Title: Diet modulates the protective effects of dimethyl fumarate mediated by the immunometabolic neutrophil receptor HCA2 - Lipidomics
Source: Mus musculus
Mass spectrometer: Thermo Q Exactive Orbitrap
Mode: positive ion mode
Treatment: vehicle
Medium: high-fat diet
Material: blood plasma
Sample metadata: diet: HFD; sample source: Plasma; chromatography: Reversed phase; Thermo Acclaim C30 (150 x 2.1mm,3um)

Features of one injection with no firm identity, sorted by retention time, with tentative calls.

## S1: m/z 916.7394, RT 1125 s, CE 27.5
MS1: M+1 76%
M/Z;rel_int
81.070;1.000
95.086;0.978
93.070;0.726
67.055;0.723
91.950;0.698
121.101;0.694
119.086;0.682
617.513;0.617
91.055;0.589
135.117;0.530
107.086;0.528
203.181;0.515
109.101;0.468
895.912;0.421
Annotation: Best ion formula, uncertain: C59H98NO6+.

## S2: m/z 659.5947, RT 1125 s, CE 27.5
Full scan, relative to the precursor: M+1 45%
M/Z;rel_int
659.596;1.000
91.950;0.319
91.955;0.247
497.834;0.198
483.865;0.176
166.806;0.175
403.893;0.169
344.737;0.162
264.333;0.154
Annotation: Reads as inorganic or metal-containing ion.

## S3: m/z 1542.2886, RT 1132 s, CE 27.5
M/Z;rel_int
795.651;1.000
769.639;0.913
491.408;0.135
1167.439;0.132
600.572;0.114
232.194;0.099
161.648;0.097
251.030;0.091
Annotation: Best ion formula, uncertain: C98H173O12+. Another ion of the same compound would help confirm this. Some main peaks are unassigned, so the spectrum may be mixed.

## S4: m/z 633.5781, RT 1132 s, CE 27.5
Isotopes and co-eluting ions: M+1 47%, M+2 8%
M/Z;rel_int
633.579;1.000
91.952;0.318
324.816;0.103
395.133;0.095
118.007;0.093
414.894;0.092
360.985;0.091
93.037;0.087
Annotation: Reads as inorganic or metal-containing ion.

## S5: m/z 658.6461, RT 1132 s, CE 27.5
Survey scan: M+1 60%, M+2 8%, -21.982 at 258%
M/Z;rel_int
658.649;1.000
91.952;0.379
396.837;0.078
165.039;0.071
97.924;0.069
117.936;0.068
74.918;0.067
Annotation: Ion formula C42H85NNaO2+; adduct and structure open. Another ion of the same compound would help confirm this.

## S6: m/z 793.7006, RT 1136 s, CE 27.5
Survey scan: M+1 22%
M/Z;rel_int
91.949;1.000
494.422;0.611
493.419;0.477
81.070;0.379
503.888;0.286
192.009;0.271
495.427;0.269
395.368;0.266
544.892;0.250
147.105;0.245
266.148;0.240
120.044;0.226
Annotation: Best ion formula, uncertain: C48H93N2O6+. Another ion of the same compound would help confirm this.

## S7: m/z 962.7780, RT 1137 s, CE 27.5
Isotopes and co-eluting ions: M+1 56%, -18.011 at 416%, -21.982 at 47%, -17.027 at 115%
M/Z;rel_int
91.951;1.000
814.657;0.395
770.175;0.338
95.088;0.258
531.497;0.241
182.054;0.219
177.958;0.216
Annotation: Best ion formula, uncertain: C59H105NNaO7+. Another ion of the same compound would help confirm this. Some main peaks are unassigned, so the spectrum may be mixed.

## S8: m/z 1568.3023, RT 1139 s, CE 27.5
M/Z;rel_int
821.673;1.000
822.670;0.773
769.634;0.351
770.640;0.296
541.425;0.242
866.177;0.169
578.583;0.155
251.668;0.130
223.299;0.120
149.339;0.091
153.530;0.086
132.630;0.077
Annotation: Best ion formula, uncertain: C98H176NaO12+. Another ion of the same compound would help confirm this. Some main peaks are unassigned, so the spectrum may be mixed.

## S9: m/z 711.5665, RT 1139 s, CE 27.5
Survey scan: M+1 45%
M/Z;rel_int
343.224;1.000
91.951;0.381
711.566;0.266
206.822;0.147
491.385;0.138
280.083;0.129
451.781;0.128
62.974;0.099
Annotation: Likely the lipid CE 20:4;O (C47H76O3, [M+Na]+). This scan alone may not settle the call.

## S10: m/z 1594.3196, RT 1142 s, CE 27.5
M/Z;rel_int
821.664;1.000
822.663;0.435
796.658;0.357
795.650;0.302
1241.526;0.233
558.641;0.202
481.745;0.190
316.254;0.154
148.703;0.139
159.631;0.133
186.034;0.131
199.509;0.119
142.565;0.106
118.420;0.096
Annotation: Best ion formula, uncertain: C102H177O12+. Another ion of the same compound would help confirm this. Some main peaks are unassigned, so the spectrum may be mixed.

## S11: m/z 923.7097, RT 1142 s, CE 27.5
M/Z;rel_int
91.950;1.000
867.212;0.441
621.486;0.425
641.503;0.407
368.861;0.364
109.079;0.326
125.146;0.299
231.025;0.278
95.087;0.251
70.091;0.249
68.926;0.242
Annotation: Best ion formula, uncertain: C59H96NaO6+. Another ion of the same compound would help confirm this. The spectrum may be mixed.

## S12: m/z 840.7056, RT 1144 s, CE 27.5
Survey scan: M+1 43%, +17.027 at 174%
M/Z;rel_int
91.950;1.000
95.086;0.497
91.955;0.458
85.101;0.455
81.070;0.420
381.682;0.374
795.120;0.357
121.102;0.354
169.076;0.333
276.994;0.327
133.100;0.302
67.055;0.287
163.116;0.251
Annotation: Best ion formula, uncertain: C53H94NO6+. Some main peaks are unassigned, so the spectrum may be mixed.

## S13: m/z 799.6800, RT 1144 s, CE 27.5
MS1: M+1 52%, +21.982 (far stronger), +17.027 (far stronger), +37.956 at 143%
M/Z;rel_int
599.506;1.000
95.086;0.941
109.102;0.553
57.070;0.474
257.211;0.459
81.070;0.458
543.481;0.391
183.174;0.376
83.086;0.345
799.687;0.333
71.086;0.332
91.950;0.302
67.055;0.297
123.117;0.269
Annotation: Best ion formula, uncertain: C51H91O6+.

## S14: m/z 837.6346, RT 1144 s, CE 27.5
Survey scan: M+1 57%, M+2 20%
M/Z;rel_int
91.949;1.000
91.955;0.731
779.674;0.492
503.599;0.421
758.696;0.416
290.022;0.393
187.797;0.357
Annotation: Best ion formula, uncertain: C51H90KO6+. Another ion of the same compound would help confirm this. Some main peaks are unassigned, so the spectrum may be mixed.

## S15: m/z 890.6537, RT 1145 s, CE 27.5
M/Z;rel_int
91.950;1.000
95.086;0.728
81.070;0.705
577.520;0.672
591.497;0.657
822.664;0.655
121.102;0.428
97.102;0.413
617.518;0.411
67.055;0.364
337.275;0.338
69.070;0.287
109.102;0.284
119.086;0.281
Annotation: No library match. No confident formula. Low-mass fragments fit 121.102 C9H13+, 119.086 C9H11+, 109.102 C8H13+, 97.102 C7H13+, 95.086 C7H11+, 81.070 C6H9+, 69.070 C5H9+, 67.055 C5H7+. The spectrum may be mixed.

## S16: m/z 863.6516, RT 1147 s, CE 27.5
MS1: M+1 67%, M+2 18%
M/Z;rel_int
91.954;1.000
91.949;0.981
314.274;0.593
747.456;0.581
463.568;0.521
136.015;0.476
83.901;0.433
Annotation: Best ion formula, uncertain: C53H92KO6+. Another ion of the same compound would help confirm this. Some main peaks are unassigned, so the spectrum may be mixed.

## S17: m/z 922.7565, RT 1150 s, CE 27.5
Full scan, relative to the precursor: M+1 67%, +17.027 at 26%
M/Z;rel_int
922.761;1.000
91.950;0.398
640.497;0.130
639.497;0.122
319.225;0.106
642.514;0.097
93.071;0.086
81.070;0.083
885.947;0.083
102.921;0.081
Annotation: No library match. No confident formula. Low-mass fragments fit 93.071 C7H9+, 81.070 C6H9+.

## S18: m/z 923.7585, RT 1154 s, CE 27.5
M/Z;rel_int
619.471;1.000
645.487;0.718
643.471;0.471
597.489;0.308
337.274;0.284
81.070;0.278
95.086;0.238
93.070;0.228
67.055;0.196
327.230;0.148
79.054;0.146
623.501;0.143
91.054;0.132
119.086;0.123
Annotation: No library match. No confident formula. Low-mass fragments fit 119.086 C9H11+, 95.086 C7H11+, 93.070 C7H9+, 91.054 C7H7+, 81.070 C6H9+, 79.054 C6H7+, 67.055 C5H7+. The spectrum may be mixed.

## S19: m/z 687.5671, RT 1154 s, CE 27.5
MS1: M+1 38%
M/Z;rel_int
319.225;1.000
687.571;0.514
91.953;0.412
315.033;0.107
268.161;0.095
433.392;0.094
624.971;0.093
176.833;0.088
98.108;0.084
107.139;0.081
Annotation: Likely the lipid CE 18:2;O (C45H76O3, [M+Na]+). This scan alone may not settle the call.

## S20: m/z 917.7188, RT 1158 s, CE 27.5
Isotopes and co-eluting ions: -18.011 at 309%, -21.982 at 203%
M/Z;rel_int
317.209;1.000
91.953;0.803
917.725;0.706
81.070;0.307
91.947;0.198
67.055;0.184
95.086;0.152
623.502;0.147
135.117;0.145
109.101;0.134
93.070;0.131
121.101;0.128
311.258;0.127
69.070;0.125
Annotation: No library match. No confident formula. Low-mass fragments fit 135.117 C10H15+, 121.101 C9H13+, 109.101 C8H13+, 95.086 C7H11+, 93.070 C7H9+, 81.070 C6H9+, 69.070 C5H9+, 67.055 C5H7+.

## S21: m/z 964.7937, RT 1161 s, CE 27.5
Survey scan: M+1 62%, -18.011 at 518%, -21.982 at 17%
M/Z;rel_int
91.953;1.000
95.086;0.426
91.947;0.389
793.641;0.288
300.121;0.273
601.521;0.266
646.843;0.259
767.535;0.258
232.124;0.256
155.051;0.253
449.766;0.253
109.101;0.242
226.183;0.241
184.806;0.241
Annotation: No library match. No confident formula. Low-mass fragments fit 95.086 C7H11+.

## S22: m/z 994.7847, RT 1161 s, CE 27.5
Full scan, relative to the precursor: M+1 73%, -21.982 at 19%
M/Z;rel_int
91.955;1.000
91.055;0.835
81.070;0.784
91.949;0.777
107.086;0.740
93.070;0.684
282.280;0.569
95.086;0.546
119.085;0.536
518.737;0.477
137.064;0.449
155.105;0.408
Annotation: Ion formula C65H104NO6+; adduct and structure open. Class: Glycerolipids. This scan alone may not settle the call.

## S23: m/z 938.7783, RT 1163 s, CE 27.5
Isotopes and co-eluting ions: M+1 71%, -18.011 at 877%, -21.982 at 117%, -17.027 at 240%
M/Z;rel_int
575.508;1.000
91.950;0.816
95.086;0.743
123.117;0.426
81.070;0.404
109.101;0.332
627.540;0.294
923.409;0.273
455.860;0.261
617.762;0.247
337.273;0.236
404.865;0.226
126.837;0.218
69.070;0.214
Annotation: Best ion formula, uncertain: C57H105NNaO7+. Another ion of the same compound would help confirm this.

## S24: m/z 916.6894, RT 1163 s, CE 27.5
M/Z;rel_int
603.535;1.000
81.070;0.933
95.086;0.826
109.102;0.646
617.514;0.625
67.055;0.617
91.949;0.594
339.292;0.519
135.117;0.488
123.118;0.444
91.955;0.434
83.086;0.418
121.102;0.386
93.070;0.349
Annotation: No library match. No confident formula. Low-mass fragments fit 135.117 C10H15+, 123.118 C9H15+, 121.102 C9H13+, 109.102 C8H13+, 95.086 C7H11+, 83.086 C6H11+, 81.070 C6H9+, 67.055 C5H7+. The spectrum may be mixed.

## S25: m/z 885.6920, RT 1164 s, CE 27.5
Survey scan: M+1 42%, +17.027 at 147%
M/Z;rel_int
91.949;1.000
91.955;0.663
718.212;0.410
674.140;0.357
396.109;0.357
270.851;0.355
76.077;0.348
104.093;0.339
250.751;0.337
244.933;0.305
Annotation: Best ion formula, uncertain: C56H94NaO6+. Another ion of the same compound would help confirm this. Some main peaks are unassigned, so the spectrum may be mixed.

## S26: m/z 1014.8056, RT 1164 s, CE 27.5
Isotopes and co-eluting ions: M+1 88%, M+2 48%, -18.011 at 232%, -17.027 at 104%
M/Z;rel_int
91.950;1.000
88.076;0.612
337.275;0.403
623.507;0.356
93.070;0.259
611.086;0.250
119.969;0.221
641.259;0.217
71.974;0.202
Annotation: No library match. No confident formula. Low-mass fragments fit 93.070 C7H9+, 88.076 C4H10NO+.

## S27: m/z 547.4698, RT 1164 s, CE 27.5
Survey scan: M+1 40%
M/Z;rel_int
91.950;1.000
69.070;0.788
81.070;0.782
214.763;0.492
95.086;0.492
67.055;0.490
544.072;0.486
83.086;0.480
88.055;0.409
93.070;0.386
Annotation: Best ion formula, uncertain: C35H63O4+.

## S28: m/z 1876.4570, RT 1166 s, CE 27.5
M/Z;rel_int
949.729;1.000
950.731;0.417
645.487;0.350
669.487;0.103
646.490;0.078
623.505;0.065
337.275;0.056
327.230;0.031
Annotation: Best ion formula, uncertain: C122H196NaO12+. Another ion of the same compound would help confirm this. Some main peaks are unassigned, so the spectrum may be mixed.

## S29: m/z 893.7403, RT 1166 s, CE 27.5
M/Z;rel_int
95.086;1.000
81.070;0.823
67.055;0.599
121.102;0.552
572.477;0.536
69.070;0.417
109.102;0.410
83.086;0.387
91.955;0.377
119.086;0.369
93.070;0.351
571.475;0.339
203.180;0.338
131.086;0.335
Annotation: Best ion formula, uncertain: C57H98NO6+.
